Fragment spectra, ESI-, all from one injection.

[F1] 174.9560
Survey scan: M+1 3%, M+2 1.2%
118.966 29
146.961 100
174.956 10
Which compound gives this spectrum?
Likely inorganic or metal-containing ion. It comes off at 28.2 min. Collision energy 37.

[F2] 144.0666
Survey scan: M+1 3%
50.931 12
52.006 11
54.061 12
58.030 100 C2H4NO- (C4H6O2 lost)
95.981 12
102.056 61 C4H8NO2- (C2H2O lost)
What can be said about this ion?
C6H10NO3-; most likely C6H11NO3 as [M-H]-. No structure assigned. It comes off at 28.2 min. Collision energy 37.
Ranked candidates for C6H11NO3 [M-H]-: 2-acetamidobutanoic acid, CCC(NC(C)=O)C(=O)O, p=12% | 4-acetamidobutanoate, CC(=O)NCCCC(=O)O, p=10% | not listed, p=78%

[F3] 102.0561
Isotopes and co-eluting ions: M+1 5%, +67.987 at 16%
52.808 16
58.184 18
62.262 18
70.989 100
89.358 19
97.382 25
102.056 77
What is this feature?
Ion formula C4H8NO2-; adduct and structure open. Possibly formed in the source. Some main peaks are unassigned, so the spectrum may be mixed. It comes off at 28.3 min. Collision energy 37.

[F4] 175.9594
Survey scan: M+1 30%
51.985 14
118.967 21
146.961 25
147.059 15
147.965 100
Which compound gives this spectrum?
Likely inorganic or metal-containing ion. It comes off at 28.2 min. Collision energy 37.

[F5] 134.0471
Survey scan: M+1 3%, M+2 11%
65.441 3
67.841 2
72.303 6
84.574 2
92.026 9 C4H2N3- (CH2N2 lost)
107.036 29 C4H3N4- (HCN lost)
134.047 100 precursor
What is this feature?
Ion formula C5H4N5-; adduct and structure open. It comes off at 28.9 min. Collision energy 37.

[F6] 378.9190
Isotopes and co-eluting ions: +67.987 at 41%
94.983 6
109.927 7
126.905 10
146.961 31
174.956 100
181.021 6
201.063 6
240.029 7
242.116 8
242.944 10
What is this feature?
Likely inorganic or metal-containing ion. It comes off at 28.7 min. Collision energy 37.

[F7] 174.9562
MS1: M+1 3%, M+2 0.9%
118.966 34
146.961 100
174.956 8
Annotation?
Likely inorganic or metal-containing ion. It comes off at 28.6 min. Collision energy 37.

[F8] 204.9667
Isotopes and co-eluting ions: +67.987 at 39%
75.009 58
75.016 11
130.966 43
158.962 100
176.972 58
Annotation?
Likely inorganic or metal-containing ion. It comes off at 28.8 min. Collision energy 37.

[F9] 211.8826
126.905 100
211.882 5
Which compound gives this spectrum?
Likely inorganic or metal-containing ion. It comes off at 28.5 min. Collision energy 37.

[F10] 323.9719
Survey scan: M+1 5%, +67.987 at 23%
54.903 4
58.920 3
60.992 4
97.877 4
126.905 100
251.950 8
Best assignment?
Likely inorganic or metal-containing ion. It comes off at 28.3 min. Collision energy 37.

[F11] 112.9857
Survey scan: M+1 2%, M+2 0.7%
53.314 5
63.478 4
64.591 4
68.996 100 CF3- (CO2 lost)
72.714 5
96.122 4
99.678 5
Which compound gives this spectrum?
C2F3O2-; most likely C2HF3O2 as [M-H]-. No structure assigned. It comes off at 28.5 min. Collision energy 37.
Ranked candidates for C2HF3O2 [M-H]-: Trifluoroacetic acid, O=C(O)C(F)(F)F, p=49% | 2,2-difluoro-2-hydroxyacetyl fluoride, O=C(F)C(O)(F)F, p=6% | 3,3,4-trifluorodioxetane, FC1OOC1(F)F, p=4% | not listed, p=41%

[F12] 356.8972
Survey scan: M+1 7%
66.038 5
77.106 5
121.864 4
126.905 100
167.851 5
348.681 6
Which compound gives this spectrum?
Likely inorganic or metal-containing ion. It comes off at 28.4 min. Collision energy 37.

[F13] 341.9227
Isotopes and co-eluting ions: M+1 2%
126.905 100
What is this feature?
Likely inorganic or metal-containing ion. It comes off at 28.6 min. Collision energy 37.

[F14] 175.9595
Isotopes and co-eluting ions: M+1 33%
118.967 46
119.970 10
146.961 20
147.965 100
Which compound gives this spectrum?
Likely inorganic or metal-containing ion. It comes off at 28.6 min. Collision energy 37.

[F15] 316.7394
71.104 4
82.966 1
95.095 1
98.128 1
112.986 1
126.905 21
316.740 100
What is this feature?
Likely inorganic or metal-containing ion. It comes off at 28.5 min. Collision energy 37.

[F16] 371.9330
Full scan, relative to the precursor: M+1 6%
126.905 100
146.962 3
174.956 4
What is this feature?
Likely inorganic or metal-containing ion. It comes off at 28.3 min. Collision energy 37.

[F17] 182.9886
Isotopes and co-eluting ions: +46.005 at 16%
68.996 69 CF3-
71.587 4
71.591 8
78.748 3
112.986 100 C2F3O2- (CHF3 lost)
Annotation?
Ion formula C3HF6O2-; adduct and structure open. It comes off at 28.4 min. Collision energy 37.

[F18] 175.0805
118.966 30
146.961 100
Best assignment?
Ion formula C7H12NO4-; adduct and structure open. What was isolated is the M+1 isotope of that ion. The spectrum may be mixed. It comes off at 28.3 min. Collision energy 37.

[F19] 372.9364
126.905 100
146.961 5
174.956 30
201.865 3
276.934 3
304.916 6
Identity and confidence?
Likely inorganic or metal-containing ion. It comes off at 28.7 min. Collision energy 37.

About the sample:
Organism or sample type: Mus musculus
MS platform: Thermo Q Exactive Plus Orbitrap
Study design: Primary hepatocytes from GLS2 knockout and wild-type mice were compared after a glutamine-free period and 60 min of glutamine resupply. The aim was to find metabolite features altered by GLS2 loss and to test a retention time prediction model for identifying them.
Sample metadata: treatment: 5 mM glutamine resupply after glutamine-free medium; genotype: GLS2 knockout; material: primary hepatocytes; time: 60 min after glutamine; chromatography: Other; HILICpak VT50 2D column (150 mm x 2.0 mm, 5 µm particle size, Shodex, Japan)
Data set: GLS2KO vs WT mouse hepatocytes
Accession: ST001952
